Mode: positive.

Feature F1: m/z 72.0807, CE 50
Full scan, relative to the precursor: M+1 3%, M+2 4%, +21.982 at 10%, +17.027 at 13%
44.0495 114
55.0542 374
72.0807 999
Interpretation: Likely formula C4H9N ([M+H]+, ion C4H10N+). (p = 0.88). Elutes at 18.1 min.
Peaks: 72.0807: C4H10N+ precursor | 55.0542: C4H7+ loss of NH3 | 44.0495: C2H6N+ loss of C2H4
Candidates, with the chance of each: Pyrrolidine, C1CCNC1 as [M+H]+ 22% | 1-aminobutan-2-ol, CCC(O)CN as [M+H-H2O]+ 3% | none of these 75%

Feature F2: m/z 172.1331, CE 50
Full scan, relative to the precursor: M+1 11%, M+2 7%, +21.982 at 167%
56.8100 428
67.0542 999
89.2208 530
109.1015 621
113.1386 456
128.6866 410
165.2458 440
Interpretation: The ion is C9H18NO2+. Much of the strong signal is not assigned to this ion. Elutes at 18.1 min.

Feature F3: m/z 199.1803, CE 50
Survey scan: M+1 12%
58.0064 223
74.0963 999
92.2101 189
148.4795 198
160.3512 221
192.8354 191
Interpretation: Best ion formula, uncertain: C11H23N2O+. Much of the strong signal is not assigned to this ion. Elutes at 18.1 min.

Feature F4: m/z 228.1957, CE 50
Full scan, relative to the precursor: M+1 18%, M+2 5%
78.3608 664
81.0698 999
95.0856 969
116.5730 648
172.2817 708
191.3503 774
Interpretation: The ion is C13H26NO2+. Elutes at 18.1 min.

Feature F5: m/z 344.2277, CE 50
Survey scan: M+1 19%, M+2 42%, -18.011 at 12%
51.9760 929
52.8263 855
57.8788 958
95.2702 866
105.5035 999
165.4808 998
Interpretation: Best ion formula, uncertain: C14H34NO8+. A better scan would help confirm this. Much of the strong signal is not assigned to this ion. Elutes at 18.1 min.

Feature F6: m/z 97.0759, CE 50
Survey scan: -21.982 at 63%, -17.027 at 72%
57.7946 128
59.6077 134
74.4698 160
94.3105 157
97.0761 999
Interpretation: The ion is C5H9N2+. A better scan would help confirm this. Elutes at 18.1 min.

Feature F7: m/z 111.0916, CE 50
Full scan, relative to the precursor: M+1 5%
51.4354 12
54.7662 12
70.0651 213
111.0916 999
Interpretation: The ion is C6H11N2+. A better scan would help confirm this. (p = 0.97). Elutes at 18.1 min.
Peaks: 111.0916: C6H11N2+ precursor | 70.0651: C4H8N+ loss of C2H3N

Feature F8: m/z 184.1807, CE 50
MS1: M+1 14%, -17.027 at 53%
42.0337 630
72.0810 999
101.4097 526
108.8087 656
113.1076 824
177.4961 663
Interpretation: Likely formula C10H21N3 ([M+H]+, ion C10H22N3+). (p = 0.73). Elutes at 18.1 min.
Peaks: 113.1076: C6H13N2+ loss of C4H9N | 72.0810: C4H10N+ | 42.0337: C2H4N+

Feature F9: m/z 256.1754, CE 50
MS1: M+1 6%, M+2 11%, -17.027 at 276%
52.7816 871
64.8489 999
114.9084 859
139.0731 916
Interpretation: The ion is C10H26NO6+. This ion alone may not settle the call. Much of the strong signal is not assigned to this ion. Elutes at 18.1 min.

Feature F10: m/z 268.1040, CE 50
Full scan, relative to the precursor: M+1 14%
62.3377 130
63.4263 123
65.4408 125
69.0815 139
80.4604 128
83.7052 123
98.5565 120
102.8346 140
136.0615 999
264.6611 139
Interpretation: The ion is C10H14N5O4+. A better scan would help confirm this. Much of the strong signal is not assigned to this ion. Elutes at 18.1 min.

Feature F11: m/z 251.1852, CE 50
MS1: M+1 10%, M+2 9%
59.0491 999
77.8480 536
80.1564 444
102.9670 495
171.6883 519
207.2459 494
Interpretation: Best ion formula, uncertain: C12H27O5+. A better scan would help confirm this. Much of the strong signal is not assigned to this ion. Elutes at 18.1 min.

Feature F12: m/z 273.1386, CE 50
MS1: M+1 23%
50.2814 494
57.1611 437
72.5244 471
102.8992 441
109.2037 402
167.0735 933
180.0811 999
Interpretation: The ion is C19H17N2+. A better scan would help confirm this. Much of the strong signal is not assigned to this ion. Elutes at 18.1 min.

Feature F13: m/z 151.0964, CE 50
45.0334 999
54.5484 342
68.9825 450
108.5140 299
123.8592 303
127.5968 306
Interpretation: Likely formula C6H14O4 ([M+H]+, ion C6H15O4+). Much of the strong signal is not assigned to this ion. The spectrum may be mixed. Elutes at 18.1 min.

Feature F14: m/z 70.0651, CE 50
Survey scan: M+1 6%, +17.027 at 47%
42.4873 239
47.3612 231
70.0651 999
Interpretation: The ion is C4H8N+. This ion alone may not settle the call. Elutes at 18.1 min.

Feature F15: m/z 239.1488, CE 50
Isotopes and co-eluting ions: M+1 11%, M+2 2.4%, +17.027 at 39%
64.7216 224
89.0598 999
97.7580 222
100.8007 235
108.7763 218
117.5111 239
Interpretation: The ion is C10H23O6+. A better scan would help confirm this. Much of the strong signal is not assigned to this ion. Elutes at 18.1 min.

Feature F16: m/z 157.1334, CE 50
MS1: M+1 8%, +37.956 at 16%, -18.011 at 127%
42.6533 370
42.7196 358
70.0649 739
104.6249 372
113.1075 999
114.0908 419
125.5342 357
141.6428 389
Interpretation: Likely formula C8H16N2O ([M+H]+, ion C8H17N2O+). (p = 0.90). Elutes at 18.1 min.
Peaks: 114.0908: C6H12NO+ loss of C2H5N | 113.1075: C6H13N2+ loss of C2H4O | 70.0649: C4H8N+ loss of C4H9NO

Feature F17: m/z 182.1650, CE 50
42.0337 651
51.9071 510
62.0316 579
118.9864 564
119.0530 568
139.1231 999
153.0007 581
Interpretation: The ion is C10H20N3+. A better scan would help confirm this. Much of the strong signal is not assigned to this ion. The spectrum may be mixed. Elutes at 18.1 min.

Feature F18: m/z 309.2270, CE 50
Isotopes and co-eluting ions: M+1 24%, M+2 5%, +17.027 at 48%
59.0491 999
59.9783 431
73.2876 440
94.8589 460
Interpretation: Best ion formula, uncertain: C15H33O6+. Much of the strong signal is not assigned to this ion. Elutes at 18.1 min.

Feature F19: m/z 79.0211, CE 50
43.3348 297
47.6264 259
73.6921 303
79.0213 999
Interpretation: The ion is C2H7OS+. A better scan would help confirm this. Elutes at 18.1 min.

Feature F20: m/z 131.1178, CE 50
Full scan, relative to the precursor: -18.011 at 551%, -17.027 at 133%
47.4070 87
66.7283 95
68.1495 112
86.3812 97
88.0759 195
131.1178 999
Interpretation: The ion is C6H15N2O+. A better scan would help confirm this. Elutes at 18.1 min.

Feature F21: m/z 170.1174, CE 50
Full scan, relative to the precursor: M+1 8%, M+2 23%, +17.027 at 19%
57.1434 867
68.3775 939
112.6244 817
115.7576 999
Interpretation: The ion is C9H16NO2+. A better scan would help confirm this. Much of the strong signal is not assigned to this ion. Elutes at 18.1 min.

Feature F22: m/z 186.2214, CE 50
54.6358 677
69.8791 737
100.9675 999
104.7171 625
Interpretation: The ion is C12H28N+. A better scan would help confirm this. Much of the strong signal is not assigned to this ion. The spectrum may be mixed. Elutes at 18.1 min.

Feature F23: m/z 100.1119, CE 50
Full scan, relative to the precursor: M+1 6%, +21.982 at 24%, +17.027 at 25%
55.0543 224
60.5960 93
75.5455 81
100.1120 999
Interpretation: The ion is C6H14N+. A better scan would help confirm this. (p = 0.98). Elutes at 18.1 min.
Peaks: 100.1120: C6H14N+ precursor | 55.0543: C4H7+ loss of C2H7N

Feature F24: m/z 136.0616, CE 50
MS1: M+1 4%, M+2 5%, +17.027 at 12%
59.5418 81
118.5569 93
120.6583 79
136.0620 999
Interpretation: Best ion formula, uncertain: C5H6N5+. A better scan would help confirm this. Elutes at 18.1 min.

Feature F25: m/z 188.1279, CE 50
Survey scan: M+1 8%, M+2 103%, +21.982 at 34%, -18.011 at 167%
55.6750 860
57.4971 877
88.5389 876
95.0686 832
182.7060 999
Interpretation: Best ion formula, uncertain: C9H18NO3+. A better scan would help confirm this. Much of the strong signal is not assigned to this ion. Elutes at 18.1 min.

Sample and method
Organism: Homo sapiens (uninfected)
Mass spectrometer: Thermo Orbitrap Exploris 240
Run details: material: red blood cells; health: uninfected; time: 12 h; dose: 41 µM; chromatography: HILIC; Atlantis Premier BEH Z-HILIC (100 x 2.1mm, 1.7um)
Data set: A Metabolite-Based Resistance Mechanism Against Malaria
